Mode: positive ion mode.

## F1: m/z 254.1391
80.050(0.02) C5H6N+
83.050(0.04) C5H7O+
90.977(0.03)
93.058(0.04) C6H7N+•
94.066(0.03) C6H8N+
108.082(0.02) C7H10N+
109.065(0.01) C7H9O+
111.068(0.01)
112.076(0.03) C6H10NO+
126.091(0.05) C7H12NO+
136.076(0.10) C8H10NO+
137.084(0.06) C8H11NO+•
138.091(0.06) C8H12NO+
154.086(0.12) C8H12NO2+
155.095(0.01)
193.110(0.01)
254.139(1.00) precursor
Result: C13H20NO4+; most likely C13H19NO4 as [M+H]+. No structure assigned. Retention 169 s.
Candidates for C13H19NO4 [M+H]+, with the chance of each: 46% 9-Angeloylretronecine N-oxide, CC=C(C)C(=O)OCC1=CC[N+]2([O-])CCC(O)C12; 18% CC=C(C)C(=O)OC1CC[N+]2([O-])CC=C(CO)C12; 7% CC(C)=CC(=O)OCC1=CC[N+]2([O-])CCC(O)C12; 4% CC(C)=CC(=O)OC1CC[N+]2([O-])CC=C(CO)C12; 25% none of these

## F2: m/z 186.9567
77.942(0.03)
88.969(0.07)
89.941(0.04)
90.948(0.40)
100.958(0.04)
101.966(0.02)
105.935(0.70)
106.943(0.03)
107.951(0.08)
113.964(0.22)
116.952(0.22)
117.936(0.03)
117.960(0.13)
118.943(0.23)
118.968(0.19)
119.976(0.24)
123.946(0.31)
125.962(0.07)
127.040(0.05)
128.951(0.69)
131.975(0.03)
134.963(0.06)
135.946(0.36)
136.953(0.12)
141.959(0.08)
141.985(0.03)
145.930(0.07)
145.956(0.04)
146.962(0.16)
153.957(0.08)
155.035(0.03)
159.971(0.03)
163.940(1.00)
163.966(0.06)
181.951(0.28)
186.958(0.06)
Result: Likely inorganic or metal-containing ion. Retention 173 s.

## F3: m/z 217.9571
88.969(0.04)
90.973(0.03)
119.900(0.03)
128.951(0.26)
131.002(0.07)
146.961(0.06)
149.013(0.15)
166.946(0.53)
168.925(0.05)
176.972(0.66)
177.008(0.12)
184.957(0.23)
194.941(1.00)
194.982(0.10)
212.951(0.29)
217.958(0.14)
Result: Likely inorganic or metal-containing ion. Retention 181 s.

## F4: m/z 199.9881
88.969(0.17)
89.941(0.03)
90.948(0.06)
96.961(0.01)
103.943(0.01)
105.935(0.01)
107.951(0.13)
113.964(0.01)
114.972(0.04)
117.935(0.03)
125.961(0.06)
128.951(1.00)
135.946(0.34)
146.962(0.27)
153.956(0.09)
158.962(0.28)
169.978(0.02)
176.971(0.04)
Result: Likely inorganic or metal-containing ion. Retention 184 s.

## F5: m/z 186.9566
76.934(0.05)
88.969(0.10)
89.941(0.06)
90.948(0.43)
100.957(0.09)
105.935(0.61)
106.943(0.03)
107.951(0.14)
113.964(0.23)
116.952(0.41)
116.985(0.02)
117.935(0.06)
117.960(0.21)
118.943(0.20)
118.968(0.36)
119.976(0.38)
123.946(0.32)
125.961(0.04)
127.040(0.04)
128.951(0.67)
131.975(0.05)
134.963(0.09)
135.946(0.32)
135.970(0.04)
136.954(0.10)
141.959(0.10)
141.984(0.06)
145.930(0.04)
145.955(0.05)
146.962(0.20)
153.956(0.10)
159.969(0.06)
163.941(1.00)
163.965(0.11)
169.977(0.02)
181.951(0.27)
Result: Likely inorganic or metal-containing ion. Retention 204 s.

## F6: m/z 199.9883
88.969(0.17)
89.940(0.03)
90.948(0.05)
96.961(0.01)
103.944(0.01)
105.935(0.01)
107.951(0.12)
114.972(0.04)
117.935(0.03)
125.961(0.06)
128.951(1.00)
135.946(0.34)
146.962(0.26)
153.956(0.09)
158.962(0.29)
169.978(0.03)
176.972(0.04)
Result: Likely inorganic or metal-containing ion. Retention 204 s.

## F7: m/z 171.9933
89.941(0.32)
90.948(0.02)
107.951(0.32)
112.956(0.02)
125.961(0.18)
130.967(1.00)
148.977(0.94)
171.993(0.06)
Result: Likely inorganic or metal-containing ion. Retention 205 s.

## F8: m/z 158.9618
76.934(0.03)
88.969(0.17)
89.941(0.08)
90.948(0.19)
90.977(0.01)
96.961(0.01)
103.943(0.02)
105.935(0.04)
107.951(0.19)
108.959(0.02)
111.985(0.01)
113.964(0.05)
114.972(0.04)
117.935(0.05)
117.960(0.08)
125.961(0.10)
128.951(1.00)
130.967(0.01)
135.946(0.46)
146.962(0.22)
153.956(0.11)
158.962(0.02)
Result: Likely inorganic or metal-containing ion. Retention 228 s.

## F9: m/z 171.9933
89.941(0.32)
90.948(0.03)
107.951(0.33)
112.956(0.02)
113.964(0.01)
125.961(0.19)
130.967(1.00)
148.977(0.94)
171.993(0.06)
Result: Likely inorganic or metal-containing ion. Retention 231 s.

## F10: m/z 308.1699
87.045(0.77) C4H7O2+
101.060(1.00) C5H9O2+
105.056(0.03)
119.071(0.81) C5H11O3+
155.071(0.35) C8H11O3+
173.081(0.26) C8H13O4+
184.121(0.04)
187.098(0.12) C9H15O4+
191.091(0.04)
202.896(0.08)
205.107(0.31) C9H17O5+
220.907(0.14)
268.271(0.04)
291.144(0.05) C13H23O7+ (loss of NH3)
Result: Tentatively COC(=O)CC(C)OC(=O)CC(C)OC(=O)CC(C)O (C13H22O7, [M+NH4]+). Retention 243 s.
Candidates for C13H22O7 [M+NH4]+, with the chance of each: 51% COC(=O)CC(C)OC(=O)CC(C)OC(=O)CC(C)O; 49% none of these

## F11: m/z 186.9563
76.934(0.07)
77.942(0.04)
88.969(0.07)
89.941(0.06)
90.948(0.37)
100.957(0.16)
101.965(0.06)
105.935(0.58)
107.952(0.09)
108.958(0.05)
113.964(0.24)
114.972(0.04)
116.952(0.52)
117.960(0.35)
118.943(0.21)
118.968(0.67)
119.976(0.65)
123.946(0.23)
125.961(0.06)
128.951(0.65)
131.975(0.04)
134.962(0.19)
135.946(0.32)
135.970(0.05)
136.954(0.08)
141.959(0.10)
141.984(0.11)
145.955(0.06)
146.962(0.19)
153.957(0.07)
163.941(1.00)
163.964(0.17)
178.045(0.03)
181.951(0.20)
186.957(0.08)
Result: Likely inorganic or metal-containing ion. Retention 243 s.

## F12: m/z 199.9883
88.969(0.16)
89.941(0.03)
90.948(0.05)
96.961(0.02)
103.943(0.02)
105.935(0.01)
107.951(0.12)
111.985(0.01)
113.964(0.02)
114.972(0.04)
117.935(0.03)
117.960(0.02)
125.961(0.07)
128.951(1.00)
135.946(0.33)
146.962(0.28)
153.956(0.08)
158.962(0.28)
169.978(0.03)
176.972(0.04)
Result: Likely inorganic or metal-containing ion. Retention 245 s.

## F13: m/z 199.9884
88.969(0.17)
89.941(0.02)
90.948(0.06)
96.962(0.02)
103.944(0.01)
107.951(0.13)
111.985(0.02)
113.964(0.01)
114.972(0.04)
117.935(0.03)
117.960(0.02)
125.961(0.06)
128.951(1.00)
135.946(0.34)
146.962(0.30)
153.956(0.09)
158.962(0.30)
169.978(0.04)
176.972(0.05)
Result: Likely inorganic or metal-containing ion. Retention 267 s.

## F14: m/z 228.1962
81.071(0.43) C6H9+
83.086(0.35) C6H11+
90.948(0.08)
93.071(0.11) C7H9+
95.086(0.99) C7H11+
97.102(0.22) C7H13+
105.070(0.08) C8H9+
105.935(0.21)
109.102(0.53) C8H13+
111.081(0.08) C7H11O+
116.952(0.26)
117.960(0.15)
118.968(0.14)
119.086(0.17) C9H11+
119.975(0.25)
121.102(0.08) C9H13+
123.117(0.09) C9H15+
123.946(0.08)
128.951(0.50)
133.102(0.20) C10H13+ (loss of C3H13NO2)
135.946(0.14)
141.984(0.09)
142.991(0.07)
145.955(0.14)
146.962(0.09)
147.117(0.15) C11H15+ (loss of C2H11NO2)
149.133(0.08) C11H17+ (loss of C2H9NO2)
151.149(0.12) C11H19+ (loss of C2H7NO2)
163.941(1.00)
163.964(0.41)
175.148(0.63) C13H19+ (loss of 2 H2O + NH3)
181.951(0.20)
186.956(0.27)
193.159(0.25) C13H21O+ (loss of H2O + NH3)
211.169(0.08) C13H23O2+ (loss of NH3)
228.196(0.09) precursor
Result: The ion is C13H26NO2+. Retention 280 s.

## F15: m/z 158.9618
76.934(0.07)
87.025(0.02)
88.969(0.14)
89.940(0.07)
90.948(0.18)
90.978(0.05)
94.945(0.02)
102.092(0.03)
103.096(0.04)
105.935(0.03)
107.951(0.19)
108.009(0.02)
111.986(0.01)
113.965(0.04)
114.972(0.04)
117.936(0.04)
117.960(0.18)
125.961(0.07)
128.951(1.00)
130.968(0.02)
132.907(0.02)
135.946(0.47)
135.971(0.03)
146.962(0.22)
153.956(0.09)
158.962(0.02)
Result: Likely inorganic or metal-containing ion. Retention 289 s.

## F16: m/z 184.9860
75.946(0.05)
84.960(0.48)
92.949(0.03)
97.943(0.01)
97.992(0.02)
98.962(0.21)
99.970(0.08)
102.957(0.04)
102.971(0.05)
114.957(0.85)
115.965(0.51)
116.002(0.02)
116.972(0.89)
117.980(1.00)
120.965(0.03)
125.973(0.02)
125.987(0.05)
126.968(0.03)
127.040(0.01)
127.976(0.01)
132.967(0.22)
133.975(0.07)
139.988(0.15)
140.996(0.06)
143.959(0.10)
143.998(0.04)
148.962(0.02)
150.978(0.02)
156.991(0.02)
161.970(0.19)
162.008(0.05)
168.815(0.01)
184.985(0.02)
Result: Likely inorganic or metal-containing ion. Retention 291 s.

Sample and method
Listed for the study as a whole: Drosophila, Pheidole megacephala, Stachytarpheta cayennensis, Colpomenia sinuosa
Acquired on: Q Exactive
Method: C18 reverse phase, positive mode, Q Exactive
Extract: methanol-water (7:3)
Latitude and longitude as deposited: 21.62 N, 158.01 W
Study: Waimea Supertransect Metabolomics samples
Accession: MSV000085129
